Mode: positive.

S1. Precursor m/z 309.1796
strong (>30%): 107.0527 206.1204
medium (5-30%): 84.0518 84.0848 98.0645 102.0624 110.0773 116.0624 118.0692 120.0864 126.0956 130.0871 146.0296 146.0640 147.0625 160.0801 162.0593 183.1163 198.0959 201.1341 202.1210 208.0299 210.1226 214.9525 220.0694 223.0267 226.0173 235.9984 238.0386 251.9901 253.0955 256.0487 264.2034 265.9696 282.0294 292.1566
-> Tentative composition C16H25N2O4+. Much of the strong signal is not assigned to this ion. tR 171 s.

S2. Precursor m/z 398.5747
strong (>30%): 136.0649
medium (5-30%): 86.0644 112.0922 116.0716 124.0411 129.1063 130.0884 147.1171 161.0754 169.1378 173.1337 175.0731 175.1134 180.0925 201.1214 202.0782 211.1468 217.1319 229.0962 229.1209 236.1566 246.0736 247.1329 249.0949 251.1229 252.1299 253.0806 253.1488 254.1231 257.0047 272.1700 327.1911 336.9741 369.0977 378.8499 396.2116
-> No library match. No formula scored well. By mass alone: 173.1337 C13H17+, 147.1171 C11H15+, 116.0716 C5H10NO2+. tR 203 s.

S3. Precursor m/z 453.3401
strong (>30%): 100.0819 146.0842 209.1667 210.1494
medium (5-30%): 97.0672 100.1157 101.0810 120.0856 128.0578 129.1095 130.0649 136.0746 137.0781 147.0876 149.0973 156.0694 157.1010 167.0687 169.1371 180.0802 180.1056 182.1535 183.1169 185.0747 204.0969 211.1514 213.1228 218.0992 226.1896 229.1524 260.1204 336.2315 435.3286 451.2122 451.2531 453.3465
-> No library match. No formula scored well. By mass alone: 157.1010 C12H13+, 149.0973 C10H13O+, 130.0649 C9H8N+. tR 215 s.

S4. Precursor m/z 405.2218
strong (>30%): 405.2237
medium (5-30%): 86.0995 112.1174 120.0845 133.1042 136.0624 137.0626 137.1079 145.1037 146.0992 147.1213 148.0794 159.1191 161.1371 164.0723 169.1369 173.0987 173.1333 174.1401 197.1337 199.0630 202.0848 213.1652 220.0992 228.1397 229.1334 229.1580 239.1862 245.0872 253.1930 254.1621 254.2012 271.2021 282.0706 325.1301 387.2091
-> Tentative composition C21H34NaO6+. Another ion of the same compound would help confirm this. tR 245 s.

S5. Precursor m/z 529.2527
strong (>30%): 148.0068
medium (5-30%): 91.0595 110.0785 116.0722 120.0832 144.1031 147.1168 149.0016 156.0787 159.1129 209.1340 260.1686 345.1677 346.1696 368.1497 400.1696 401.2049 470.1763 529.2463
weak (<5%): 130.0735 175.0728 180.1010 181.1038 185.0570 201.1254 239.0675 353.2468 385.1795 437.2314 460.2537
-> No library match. No formula scored well. By mass alone: 147.1168 C11H15+, 144.1031 C7H14NO2+. tR 253 s.

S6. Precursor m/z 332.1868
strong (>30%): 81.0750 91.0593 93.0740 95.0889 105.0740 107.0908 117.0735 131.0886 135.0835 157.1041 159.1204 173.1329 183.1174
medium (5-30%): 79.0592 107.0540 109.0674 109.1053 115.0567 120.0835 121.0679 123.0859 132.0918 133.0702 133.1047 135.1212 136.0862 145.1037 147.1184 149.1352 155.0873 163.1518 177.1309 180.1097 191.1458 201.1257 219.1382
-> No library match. No formula scored well. By mass alone: 173.1329 C13H17+. tR 264 s.

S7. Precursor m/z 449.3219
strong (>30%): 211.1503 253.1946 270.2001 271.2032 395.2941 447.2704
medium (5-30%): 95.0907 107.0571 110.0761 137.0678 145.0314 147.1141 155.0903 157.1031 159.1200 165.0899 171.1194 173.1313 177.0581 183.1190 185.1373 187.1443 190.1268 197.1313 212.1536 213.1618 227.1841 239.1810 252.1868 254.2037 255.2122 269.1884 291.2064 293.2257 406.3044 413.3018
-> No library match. No formula scored well. Neutral losses: 2 H2O to 413.3018, 3 H2O to 395.2941. tR 278 s.

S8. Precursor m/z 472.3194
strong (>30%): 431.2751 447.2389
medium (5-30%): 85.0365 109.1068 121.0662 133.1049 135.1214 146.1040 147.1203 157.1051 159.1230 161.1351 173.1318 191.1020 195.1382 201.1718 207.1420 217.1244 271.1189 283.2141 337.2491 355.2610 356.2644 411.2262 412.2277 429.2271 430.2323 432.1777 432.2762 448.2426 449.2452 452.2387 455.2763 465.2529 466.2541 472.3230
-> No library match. No formula scored well. By mass alone: 159.1230 C6H15N4O+, 121.0662 C8H9O+. tR 315 s.

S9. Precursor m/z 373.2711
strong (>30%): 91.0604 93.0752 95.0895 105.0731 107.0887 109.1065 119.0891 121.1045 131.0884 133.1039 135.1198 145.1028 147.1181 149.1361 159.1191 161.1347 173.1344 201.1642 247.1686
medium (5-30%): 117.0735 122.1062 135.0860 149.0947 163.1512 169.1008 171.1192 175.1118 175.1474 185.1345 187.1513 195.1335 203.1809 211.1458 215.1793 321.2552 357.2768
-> Ion formula C24H37O3+; adduct and structure open. Much of the strong signal is not assigned to this ion. tR 340 s.

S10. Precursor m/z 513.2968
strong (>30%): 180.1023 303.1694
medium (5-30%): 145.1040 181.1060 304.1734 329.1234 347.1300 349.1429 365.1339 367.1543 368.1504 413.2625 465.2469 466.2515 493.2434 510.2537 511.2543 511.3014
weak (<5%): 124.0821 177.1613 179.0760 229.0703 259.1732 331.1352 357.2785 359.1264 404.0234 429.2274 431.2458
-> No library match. Candidate ion formulas, none certain: C26H45N2O6S+ 0.14. tR 341 s.

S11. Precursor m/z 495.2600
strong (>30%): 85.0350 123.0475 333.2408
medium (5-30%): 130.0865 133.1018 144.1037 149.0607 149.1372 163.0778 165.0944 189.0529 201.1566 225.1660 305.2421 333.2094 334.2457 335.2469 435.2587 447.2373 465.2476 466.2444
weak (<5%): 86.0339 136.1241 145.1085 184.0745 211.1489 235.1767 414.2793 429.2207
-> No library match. No formula scored well. Neutral losses: C6H10O5 to 333.2094. By mass alone: 133.1018 C10H13+. tR 352 s.

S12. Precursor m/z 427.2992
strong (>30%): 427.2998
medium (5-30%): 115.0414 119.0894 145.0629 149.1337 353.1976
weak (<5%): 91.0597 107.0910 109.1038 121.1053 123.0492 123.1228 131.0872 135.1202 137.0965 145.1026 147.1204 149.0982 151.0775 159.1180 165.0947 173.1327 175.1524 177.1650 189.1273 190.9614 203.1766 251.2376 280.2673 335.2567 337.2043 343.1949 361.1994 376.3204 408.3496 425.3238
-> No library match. No formula scored well. By mass alone: 173.1327 C13H17+, 159.1180 C12H15+, 149.1337 C11H17+, 145.1026 C11H13+. tR 401 s.

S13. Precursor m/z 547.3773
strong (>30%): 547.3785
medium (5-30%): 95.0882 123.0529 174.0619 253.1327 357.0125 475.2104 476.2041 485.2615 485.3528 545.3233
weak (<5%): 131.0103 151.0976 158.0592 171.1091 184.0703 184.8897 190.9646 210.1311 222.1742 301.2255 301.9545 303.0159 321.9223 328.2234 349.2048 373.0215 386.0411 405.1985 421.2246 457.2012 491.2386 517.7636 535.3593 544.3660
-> Tentative composition C27H56NaO9+. Another ion of the same compound would help confirm this. tR 421 s.

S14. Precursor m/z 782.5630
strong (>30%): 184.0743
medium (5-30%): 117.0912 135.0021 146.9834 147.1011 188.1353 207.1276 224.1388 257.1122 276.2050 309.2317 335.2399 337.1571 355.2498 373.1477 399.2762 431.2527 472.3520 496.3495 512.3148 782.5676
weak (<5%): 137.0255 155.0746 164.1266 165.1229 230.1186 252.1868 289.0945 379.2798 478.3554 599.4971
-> Likely the lipid PC 36:4 (C44H80NO8P, [M+H]+). tR 471 s.
Fragment ions: 117.0912: C6H13O2+; 146.9834: C4H4O4P+; 147.1011: C7H15O3+; 184.0743: C5H15NO4P+; 230.1186: C14H16NO2+; 309.2317: C18H31NO3+•; 335.2399: C24H31O+; 355.2498: C20H35O5+; 478.3554: C28H48NO5+; 512.3148: C27H47NO6P+; 782.5676: C44H81NO8P+ precursor

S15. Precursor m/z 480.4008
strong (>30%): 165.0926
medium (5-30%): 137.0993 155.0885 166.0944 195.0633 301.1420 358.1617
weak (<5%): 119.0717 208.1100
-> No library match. Candidate ion formulas, none certain: C29H54NO4+ 0.41. By mass alone: 165.0926 C10H13O2+. tR 499 s.

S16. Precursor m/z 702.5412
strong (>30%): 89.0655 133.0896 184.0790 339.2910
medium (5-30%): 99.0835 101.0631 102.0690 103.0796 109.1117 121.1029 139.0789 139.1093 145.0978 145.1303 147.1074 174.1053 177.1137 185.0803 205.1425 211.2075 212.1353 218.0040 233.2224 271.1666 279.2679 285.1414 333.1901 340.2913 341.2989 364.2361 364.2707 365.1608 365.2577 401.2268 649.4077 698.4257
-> Tentative composition C39H77NO7P+. Class: Glycerophospholipids. tR 523 s.
Fragment ions: 205.1425: C10H21O4+; 211.2075: C14H27O+; 271.1666: C11H28O5P+; 279.2679: C19H35O+; 339.2910: C21H39O3+

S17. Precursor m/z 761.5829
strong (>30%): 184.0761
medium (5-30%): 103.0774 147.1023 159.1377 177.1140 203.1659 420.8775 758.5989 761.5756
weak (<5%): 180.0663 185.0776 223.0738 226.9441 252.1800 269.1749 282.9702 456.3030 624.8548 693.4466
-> Tentative composition C42H83NO8P+. What was isolated is the M+1 isotope of that ion. tR 617 s.

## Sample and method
Species: Mus musculus
Mass spectrometer: maXis 4G
Material: feces
Time: time point 1
Treatment: vehicle
Extract: methanol-water (7:3)
Study: Bile acids gavage experiment
MassIVE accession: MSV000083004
